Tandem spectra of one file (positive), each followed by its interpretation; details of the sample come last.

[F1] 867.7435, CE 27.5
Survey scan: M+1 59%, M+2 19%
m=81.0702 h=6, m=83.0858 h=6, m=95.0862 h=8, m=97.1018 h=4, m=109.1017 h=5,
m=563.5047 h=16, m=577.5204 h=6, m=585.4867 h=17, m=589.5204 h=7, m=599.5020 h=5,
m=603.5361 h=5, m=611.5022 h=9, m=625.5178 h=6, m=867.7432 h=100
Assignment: Best ion formula, uncertain: C54H100NaO6+. RT 1270 s.
Assigned peaks: m/z 81.0702 C6H9+; m/z 83.0858 C6H11+; m/z 95.0862 C7H11+; m/z 97.1018 C7H13+; m/z 109.1017 C8H13+; m/z 585.4867 C36H66NaO4+; m/z 599.5020 C37H68NaO4+; m/z 611.5022 C38H68NaO4+; m/z 625.5178 C39H70NaO4+; m/z 867.7432 precursor

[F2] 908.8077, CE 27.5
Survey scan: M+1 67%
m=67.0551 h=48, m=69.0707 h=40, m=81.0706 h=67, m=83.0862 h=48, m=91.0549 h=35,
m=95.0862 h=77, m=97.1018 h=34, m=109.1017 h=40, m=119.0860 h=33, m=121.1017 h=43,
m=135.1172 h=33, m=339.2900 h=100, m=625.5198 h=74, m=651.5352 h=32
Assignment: Best ion formula, uncertain: C59H106NO5+. This ion alone may not settle the call. (p = 0.90). RT 1271 s.
Assigned peaks: m/z 67.0551 C5H7+; m/z 69.0707 C5H9+; m/z 81.0706 C6H9+; m/z 83.0862 C6H11+; m/z 91.0549 C7H7+; m/z 95.0862 C7H11+; m/z 97.1018 C7H13+; m/z 109.1017 C8H13+; m/z 119.0860 C9H11+; m/z 339.2900 C21H39O3+

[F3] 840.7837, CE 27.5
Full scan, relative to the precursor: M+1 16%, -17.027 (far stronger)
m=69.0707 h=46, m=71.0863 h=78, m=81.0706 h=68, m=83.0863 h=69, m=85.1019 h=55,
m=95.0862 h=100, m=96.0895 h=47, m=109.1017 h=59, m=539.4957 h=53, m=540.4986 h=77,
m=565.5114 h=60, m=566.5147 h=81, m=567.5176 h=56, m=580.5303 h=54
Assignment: Fragments with one fitting formula: 109.1017 C8H13+, 95.0862 C7H11+, 85.1019 C6H13+, 83.0863 C6H11+, 81.0706 C6H9+, 71.0863 C5H11+, 69.0707 C5H9+. RT 1273 s.

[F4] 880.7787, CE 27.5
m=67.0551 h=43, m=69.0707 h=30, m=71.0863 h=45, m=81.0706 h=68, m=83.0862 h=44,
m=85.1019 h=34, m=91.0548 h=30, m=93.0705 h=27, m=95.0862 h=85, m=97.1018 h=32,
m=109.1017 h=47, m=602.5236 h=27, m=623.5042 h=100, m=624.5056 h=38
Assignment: Fragments with one fitting formula: 109.1017 C8H13+, 97.1018 C7H13+, 95.0862 C7H11+, 93.0705 C7H9+, 91.0548 C7H7+, 85.1019 C6H13+, 83.0862 C6H11+, 81.0706 C6H9+, 71.0863 C5H11+, 69.0707 C5H9+, 67.0551 C5H7+. Often a marker: 91.0548 (benzyl or tropylium); isomers are possible. The spectrum may be mixed. RT 1273 s.

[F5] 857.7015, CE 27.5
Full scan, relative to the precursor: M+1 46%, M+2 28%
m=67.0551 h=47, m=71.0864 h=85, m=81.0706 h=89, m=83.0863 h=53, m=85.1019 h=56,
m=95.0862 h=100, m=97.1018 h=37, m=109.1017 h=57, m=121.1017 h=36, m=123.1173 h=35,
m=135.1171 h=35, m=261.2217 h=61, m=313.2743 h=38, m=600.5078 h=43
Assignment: Best ion formula, uncertain: C52H98KO6+. RT 1275 s.
Assigned peaks: m/z 67.0551 C5H7+; m/z 71.0864 C5H11+; m/z 81.0706 C6H9+; m/z 83.0863 C6H11+; m/z 85.1019 C6H13+; m/z 95.0862 C7H11+; m/z 97.1018 C7H13+; m/z 109.1017 C8H13+; m/z 261.2217 C18H29O+; m/z 313.2743 C19H37O3+

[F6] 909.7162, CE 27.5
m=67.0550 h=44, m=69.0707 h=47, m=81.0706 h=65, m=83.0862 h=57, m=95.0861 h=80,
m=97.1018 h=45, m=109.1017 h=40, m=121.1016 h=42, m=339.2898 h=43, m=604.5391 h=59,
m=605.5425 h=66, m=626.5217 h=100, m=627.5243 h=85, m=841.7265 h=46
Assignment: Best ion formula, uncertain: C55H98NaO8+. This spectrum alone may not be enough to confirm it. (p = 0.65) The spectrum may be mixed. RT 1276 s.
Assigned peaks: m/z 67.0550 C5H7+; m/z 69.0707 C5H9+; m/z 81.0706 C6H9+; m/z 83.0862 C6H11+; m/z 95.0861 C7H11+; m/z 97.1018 C7H13+; m/z 109.1017 C8H13+; m/z 627.5243 C37H71O7+

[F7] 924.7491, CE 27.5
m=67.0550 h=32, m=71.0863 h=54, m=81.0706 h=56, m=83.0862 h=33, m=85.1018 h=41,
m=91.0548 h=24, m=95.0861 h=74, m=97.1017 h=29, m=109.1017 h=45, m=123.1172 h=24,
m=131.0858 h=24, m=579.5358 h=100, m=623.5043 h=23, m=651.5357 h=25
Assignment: Fragments with one fitting formula: 131.0858 C10H11+, 109.1017 C8H13+, 97.1017 C7H13+, 95.0861 C7H11+, 91.0548 C7H7+, 85.1018 C6H13+, 83.0862 C6H11+, 81.0706 C6H9+, 71.0863 C5H11+, 67.0550 C5H7+. Often a marker: 91.0548 (benzyl or tropylium); isomers are possible. The spectrum may be mixed. RT 1277 s.

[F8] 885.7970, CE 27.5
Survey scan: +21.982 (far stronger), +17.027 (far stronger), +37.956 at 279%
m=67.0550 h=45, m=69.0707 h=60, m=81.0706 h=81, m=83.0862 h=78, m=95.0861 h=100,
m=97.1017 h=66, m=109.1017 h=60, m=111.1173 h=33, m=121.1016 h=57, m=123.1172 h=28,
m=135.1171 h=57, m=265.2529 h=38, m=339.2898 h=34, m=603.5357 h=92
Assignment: Fragments with one fitting formula: 111.1173 C8H15+, 109.1017 C8H13+, 97.1017 C7H13+, 95.0861 C7H11+, 83.0862 C6H11+, 81.0706 C6H9+, 69.0707 C5H9+, 67.0550 C5H7+. RT 1278 s.

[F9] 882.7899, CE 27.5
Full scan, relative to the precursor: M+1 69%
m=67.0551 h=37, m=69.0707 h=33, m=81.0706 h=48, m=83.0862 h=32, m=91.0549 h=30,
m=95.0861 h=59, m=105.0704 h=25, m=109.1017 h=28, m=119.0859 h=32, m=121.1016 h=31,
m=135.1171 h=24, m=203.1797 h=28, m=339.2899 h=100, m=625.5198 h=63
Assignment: Best ion formula, uncertain: C57H104NO5+. RT 1281 s.
Assigned peaks: m/z 67.0551 C5H7+; m/z 69.0707 C5H9+; m/z 81.0706 C6H9+; m/z 83.0862 C6H11+; m/z 91.0549 C7H7+; m/z 95.0861 C7H11+; m/z 105.0704 C8H9+; m/z 109.1017 C8H13+; m/z 119.0859 C9H11+; m/z 203.1797 C15H23+; m/z 339.2899 C21H39O3+

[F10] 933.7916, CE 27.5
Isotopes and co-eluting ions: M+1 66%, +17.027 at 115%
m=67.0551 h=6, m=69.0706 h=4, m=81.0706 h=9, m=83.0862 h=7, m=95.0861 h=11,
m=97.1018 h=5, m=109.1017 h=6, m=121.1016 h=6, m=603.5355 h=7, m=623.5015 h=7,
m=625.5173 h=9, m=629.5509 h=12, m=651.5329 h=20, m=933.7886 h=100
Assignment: Ion formula C59H106NaO6+; adduct and structure open. Likely class: Glycerolipids. This ion alone may not settle the call. (p = 0.98). RT 1281 s.
Assigned peaks: m/z 67.0551 C5H7+; m/z 69.0706 C5H9+; m/z 81.0706 C6H9+; m/z 83.0862 C6H11+; m/z 95.0861 C7H11+; m/z 97.1018 C7H13+; m/z 109.1017 C8H13+; m/z 603.5355 C37H72NaO4+; m/z 629.5509 C39H74NaO4+; m/z 933.7886 precursor

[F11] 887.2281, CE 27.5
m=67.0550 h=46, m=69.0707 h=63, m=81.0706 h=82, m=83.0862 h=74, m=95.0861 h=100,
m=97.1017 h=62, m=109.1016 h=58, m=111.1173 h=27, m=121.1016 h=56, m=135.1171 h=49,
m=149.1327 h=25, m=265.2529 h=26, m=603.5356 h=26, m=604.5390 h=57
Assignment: Fragments with one fitting formula: 111.1173 C8H15+, 109.1016 C8H13+, 97.1017 C7H13+, 95.0861 C7H11+, 83.0862 C6H11+, 81.0706 C6H9+, 69.0707 C5H9+, 67.0550 C5H7+. The spectrum may be mixed. RT 1281 s.

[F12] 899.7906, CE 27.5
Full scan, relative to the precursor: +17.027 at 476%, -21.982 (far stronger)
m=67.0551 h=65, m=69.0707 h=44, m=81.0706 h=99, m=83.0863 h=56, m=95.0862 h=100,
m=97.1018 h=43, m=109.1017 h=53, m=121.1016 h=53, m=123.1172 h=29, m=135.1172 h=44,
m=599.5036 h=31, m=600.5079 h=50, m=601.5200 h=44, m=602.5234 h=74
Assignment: Best ion formula, uncertain: C57H104NO6+. RT 1281 s.

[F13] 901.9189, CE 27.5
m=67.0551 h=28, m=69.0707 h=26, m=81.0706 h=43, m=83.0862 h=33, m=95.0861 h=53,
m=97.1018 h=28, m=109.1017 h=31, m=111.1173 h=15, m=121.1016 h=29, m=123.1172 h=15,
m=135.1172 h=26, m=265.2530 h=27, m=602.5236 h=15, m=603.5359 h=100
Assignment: Fragments with one fitting formula: 111.1173 C8H15+, 109.1017 C8H13+, 97.1018 C7H13+, 95.0861 C7H11+, 83.0862 C6H11+, 81.0706 C6H9+, 69.0707 C5H9+, 67.0551 C5H7+. The spectrum may be mixed. RT 1281 s.

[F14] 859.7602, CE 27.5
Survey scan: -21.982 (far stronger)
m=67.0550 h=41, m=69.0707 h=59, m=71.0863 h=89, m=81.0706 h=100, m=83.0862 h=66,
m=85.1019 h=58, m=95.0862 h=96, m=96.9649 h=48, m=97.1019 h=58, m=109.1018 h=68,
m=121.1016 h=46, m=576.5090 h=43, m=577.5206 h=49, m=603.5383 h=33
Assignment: Fragments with one fitting formula: 109.1018 C8H13+, 97.1019 C7H13+, 95.0862 C7H11+, 85.1019 C6H13+, 83.0862 C6H11+, 81.0706 C6H9+, 71.0863 C5H11+, 69.0707 C5H9+, 67.0550 C5H7+. RT 1283 s.

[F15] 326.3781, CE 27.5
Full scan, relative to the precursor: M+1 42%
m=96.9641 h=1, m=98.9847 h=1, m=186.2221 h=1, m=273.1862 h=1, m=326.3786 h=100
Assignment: Best ion formula, uncertain: C22H48N+. RT 1283 s.

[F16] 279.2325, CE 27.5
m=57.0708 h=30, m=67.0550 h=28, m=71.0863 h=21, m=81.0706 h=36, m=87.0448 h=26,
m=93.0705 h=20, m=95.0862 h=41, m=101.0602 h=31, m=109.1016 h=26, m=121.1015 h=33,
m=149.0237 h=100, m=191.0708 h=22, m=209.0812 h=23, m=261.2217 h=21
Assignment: Ion formula C18H31O2+; adduct and structure open. (p = 1.00). RT 1284 s.
Assigned peaks: m/z 57.0708 C4H9+; m/z 67.0550 C5H7+; m/z 71.0863 C5H11+; m/z 81.0706 C6H9+; m/z 87.0448 C4H7O2+; m/z 93.0705 C7H9+; m/z 95.0862 C7H11+; m/z 101.0602 C5H9O2+; m/z 109.1016 C8H13+; m/z 261.2217 C18H29O+

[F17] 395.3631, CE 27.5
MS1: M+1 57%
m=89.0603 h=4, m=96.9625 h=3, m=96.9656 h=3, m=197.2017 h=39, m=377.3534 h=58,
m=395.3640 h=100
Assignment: Best ion formula, uncertain: C24H47N2O2+. (p = 0.78). RT 1284 s.
Assigned peaks: m/z 197.2017 C12H25N2+; m/z 377.3534 C24H45N2O+; m/z 395.3640 precursor
Chance of each structure for C24H46N2O2 [M+H]+: 0.35 1,14-diazacyclohexacosane-2,15-dione, O=C1CCCCCCCCCCCNC(=O)CCCCCCCCCCCN1; 0.65 other

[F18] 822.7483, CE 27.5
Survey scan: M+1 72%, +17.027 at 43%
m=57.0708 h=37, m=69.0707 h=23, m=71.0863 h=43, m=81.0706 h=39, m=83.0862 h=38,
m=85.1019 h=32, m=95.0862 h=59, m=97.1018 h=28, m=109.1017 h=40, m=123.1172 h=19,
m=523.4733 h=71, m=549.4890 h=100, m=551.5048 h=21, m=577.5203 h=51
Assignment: Best ion formula, uncertain: C51H98NO6+. RT 1285 s.

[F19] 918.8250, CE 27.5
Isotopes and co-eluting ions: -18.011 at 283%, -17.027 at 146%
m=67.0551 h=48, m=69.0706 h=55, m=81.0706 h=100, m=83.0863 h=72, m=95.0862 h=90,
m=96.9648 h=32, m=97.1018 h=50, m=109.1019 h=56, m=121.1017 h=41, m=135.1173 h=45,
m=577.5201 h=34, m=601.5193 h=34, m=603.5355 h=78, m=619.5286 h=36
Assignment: Fragments with one fitting formula: 109.1019 C8H13+, 97.1018 C7H13+, 95.0862 C7H11+, 83.0863 C6H11+, 81.0706 C6H9+, 69.0706 C5H9+, 67.0551 C5H7+. RT 1285 s.

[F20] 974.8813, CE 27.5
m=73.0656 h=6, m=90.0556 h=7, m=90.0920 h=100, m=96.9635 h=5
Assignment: Fragments with one fitting formula: 90.0920 C4H12NO+, 90.0556 C3H8NO2+, 73.0656 C4H9O+. RT 1286 s.

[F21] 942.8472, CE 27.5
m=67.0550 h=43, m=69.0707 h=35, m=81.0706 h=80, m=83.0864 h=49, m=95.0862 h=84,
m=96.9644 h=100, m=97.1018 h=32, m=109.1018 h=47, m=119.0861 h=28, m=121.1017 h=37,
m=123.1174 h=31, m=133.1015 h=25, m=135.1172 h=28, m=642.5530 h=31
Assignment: Best ion formula, uncertain: C60H112NO6+. (p = 0.80). RT 1286 s.
Assigned peaks: m/z 67.0550 C5H7+; m/z 69.0707 C5H9+; m/z 81.0706 C6H9+; m/z 83.0864 C6H11+; m/z 95.0862 C7H11+; m/z 97.1018 C7H13+; m/z 109.1018 C8H13+; m/z 119.0861 C9H11+; m/z 133.1015 C10H13+

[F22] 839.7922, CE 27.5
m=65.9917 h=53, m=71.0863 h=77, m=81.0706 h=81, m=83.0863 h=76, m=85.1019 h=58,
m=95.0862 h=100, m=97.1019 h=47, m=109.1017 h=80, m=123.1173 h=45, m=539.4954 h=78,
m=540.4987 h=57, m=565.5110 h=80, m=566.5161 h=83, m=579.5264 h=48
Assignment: Fragments with one fitting formula: 109.1017 C8H13+, 97.1019 C7H13+, 95.0862 C7H11+, 85.1019 C6H13+, 83.0863 C6H11+, 81.0706 C6H9+, 71.0863 C5H11+. The spectrum may be mixed. RT 1286 s.

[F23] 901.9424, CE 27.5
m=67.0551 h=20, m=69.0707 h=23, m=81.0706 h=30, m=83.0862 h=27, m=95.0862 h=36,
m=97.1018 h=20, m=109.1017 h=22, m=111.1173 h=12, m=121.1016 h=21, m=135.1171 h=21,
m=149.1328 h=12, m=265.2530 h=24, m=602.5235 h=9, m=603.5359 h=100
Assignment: Fragments with one fitting formula: 111.1173 C8H15+, 109.1017 C8H13+, 97.1018 C7H13+, 95.0862 C7H11+, 83.0862 C6H11+, 81.0706 C6H9+, 69.0707 C5H9+, 67.0551 C5H7+. The spectrum may be mixed. RT 1288 s.

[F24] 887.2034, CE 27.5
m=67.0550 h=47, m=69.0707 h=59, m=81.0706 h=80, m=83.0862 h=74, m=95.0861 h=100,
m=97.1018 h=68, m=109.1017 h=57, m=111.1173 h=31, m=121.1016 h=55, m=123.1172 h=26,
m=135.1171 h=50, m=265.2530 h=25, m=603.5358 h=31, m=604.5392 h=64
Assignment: Fragments with one fitting formula: 111.1173 C8H15+, 109.1017 C8H13+, 97.1018 C7H13+, 95.0861 C7H11+, 83.0862 C6H11+, 81.0706 C6H9+, 69.0707 C5H9+, 67.0550 C5H7+. The spectrum may be mixed. RT 1288 s.

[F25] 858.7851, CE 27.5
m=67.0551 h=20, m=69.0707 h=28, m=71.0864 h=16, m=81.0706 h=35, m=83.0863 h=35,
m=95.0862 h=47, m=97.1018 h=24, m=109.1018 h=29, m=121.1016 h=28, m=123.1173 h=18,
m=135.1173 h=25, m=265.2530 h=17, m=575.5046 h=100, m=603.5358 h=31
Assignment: Fragments with one fitting formula: 109.1018 C8H13+, 97.1018 C7H13+, 95.0862 C7H11+, 83.0863 C6H11+, 81.0706 C6H9+, 71.0864 C5H11+, 69.0707 C5H9+, 67.0551 C5H7+. RT 1288 s.

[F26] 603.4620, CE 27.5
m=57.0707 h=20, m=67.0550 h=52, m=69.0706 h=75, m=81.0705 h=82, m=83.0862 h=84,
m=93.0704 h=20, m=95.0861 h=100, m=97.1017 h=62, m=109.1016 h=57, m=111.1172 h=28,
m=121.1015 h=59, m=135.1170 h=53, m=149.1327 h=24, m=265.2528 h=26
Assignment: Tentative formulas, best first: C37H63O6+ 0.54. If right, neutral C37H62O6, [M+H]+. Under C37H63O6+: main product ions: 111.1172 C8H15+, 109.1016 C8H13+, 97.1017 C7H13+, 95.0861 C7H11+, 93.0704 C7H9+, 83.0862 C6H11+, 81.0705 C6H9+, 69.0706 C5H9+, 67.0550 C5H7+, 57.0707 C4H9+. The spectrum may be mixed. RT 1289 s.

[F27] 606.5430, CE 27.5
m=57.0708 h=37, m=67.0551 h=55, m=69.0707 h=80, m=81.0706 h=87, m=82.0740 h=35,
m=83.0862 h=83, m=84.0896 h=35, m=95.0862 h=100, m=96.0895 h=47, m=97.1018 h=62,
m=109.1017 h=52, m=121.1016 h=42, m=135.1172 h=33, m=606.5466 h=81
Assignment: Fragments with one fitting formula: 109.1017 C8H13+, 97.1018 C7H13+, 95.0862 C7H11+, 83.0862 C6H11+, 81.0706 C6H9+, 69.0707 C5H9+, 67.0551 C5H7+. RT 1289 s.

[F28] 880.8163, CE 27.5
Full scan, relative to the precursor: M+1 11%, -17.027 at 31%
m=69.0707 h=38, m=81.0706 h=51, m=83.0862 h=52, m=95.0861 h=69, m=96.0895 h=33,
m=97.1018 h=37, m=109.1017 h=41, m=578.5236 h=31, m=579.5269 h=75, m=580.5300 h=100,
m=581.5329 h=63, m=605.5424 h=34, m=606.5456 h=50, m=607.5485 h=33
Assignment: Fragments with one fitting formula: 109.1017 C8H13+, 97.1018 C7H13+, 95.0861 C7H11+, 83.0862 C6H11+, 81.0706 C6H9+, 69.0707 C5H9+. RT 1290 s.

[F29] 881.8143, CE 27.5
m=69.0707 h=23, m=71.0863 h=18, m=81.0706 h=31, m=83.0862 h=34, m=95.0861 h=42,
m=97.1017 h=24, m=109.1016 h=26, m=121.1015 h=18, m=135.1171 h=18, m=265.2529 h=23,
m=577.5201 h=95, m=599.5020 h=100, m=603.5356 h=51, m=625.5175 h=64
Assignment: Fragments with one fitting formula: 109.1016 C8H13+, 97.1017 C7H13+, 95.0861 C7H11+, 83.0862 C6H11+, 81.0706 C6H9+, 71.0863 C5H11+, 69.0707 C5H9+. The spectrum may be mixed. RT 1291 s.

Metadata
Organism or sample type: Homo sapiens
Mass spectrometer: Thermo Q Exactive Orbitrap
Study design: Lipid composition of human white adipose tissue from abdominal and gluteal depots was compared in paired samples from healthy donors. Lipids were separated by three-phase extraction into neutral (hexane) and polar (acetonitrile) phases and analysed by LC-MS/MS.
Run details: extract: hexane phase (neutral lipids); clinical group: healthy; material: adipose tissue; sample source: Gluteal WAT; chromatography: Reversed phase; Thermo Accucore C18 (150 x 2.1mm,2.6um)
Project: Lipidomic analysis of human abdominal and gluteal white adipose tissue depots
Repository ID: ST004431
